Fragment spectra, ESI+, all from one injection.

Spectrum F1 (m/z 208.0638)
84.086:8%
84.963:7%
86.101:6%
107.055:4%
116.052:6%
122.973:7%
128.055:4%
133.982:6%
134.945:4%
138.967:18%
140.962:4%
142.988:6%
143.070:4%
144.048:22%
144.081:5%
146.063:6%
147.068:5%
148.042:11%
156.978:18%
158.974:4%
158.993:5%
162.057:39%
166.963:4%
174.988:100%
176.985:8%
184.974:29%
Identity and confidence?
Likely calcium adduct ion: CaC7H15NO2Na+. Confidence 0.70. tR 1.5 min.

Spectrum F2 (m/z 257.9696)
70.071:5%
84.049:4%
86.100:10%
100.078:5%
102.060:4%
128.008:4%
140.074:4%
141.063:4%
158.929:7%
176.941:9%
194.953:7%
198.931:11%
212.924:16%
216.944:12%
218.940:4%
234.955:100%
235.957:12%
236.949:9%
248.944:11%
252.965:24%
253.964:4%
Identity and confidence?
Reads as inorganic or metal-containing ion. Confidence 0.80. tR 1.4 min.

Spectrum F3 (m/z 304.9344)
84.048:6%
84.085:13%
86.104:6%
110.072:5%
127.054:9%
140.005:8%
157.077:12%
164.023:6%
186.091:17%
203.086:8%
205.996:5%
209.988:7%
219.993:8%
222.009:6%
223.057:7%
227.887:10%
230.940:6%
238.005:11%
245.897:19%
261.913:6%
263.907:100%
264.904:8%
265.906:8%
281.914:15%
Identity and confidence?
Reads as inorganic or metal-containing ion. Confidence 0.80. tR 1.2 min.

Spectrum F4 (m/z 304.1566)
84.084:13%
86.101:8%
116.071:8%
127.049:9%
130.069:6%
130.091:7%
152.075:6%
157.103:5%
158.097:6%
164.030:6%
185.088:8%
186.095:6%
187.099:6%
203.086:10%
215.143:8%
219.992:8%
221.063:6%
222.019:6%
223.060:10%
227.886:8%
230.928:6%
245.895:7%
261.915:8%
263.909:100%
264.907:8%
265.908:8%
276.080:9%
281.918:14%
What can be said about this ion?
No annotation. tR 1.2 min.

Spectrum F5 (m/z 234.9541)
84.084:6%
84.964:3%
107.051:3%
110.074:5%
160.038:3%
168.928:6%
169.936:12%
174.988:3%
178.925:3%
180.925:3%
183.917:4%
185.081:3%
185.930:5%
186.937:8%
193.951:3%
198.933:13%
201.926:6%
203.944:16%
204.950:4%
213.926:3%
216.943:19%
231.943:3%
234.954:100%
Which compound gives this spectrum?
Reads as inorganic or metal-containing ion. Confidence 0.80. tR 1.4 min.

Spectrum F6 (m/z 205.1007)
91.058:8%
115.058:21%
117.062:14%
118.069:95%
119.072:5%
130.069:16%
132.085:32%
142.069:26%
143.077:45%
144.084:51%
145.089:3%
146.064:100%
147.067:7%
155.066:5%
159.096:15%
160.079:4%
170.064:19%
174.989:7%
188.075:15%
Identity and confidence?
Ion C11H13N2O2+, likely [M+H]+ of C11H12N2O2; structure open. Much of the strong signal is not assigned to this ion. tR 1.6 min.

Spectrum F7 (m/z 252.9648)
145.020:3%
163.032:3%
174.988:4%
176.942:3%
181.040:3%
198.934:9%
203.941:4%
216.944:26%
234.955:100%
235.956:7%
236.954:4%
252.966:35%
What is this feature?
Reads as inorganic or metal-containing ion. Confidence 0.80. tR 1.6 min.

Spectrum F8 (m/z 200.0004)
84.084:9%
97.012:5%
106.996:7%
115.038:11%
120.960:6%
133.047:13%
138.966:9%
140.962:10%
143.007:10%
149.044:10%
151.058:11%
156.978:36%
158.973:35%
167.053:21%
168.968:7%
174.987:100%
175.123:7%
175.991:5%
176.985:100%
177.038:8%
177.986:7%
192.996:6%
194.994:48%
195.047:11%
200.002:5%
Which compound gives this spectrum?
Reads as inorganic or metal-containing ion. Confidence 0.80. tR 1.6 min.

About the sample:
Organism or sample type: Mus musculus
Instrument: impact
Treatment: Trypanosoma cruzi infection (CL+Luc)
Material: feces
Health: Chagas disease (infected)
Latitude and longitude as deposited: 32.84 N, 117.26 W
Time: day 14 post-infection
Infection phase: post
Extract: 50% methanol
Method: LC-MS C18 positive ESI, maXis Impact
Tags: Chagas, fecal, Trypanosoma cruzi
